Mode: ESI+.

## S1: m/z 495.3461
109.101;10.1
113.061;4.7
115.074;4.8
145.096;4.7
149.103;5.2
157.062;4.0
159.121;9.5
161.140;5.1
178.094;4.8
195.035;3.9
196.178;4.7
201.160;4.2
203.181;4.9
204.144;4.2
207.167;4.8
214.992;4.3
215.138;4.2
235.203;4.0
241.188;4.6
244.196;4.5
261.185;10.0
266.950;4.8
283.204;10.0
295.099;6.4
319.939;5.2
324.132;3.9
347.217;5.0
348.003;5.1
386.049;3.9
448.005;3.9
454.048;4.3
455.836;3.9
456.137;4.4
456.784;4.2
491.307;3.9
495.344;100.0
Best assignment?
The ion is C32H47O4+. tR 6.4 min.

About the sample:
Organism: Mus musculus
Mass spectrometer: impact
Study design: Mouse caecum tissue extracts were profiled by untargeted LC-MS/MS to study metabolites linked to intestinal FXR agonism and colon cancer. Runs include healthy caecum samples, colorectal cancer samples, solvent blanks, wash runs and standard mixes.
Sample: material: caecum tissue; extract: methanol-water (1:1); method: C18 RP-UHPLC, Bruker Maxis Impact, positive ESI; health: healthy
Study: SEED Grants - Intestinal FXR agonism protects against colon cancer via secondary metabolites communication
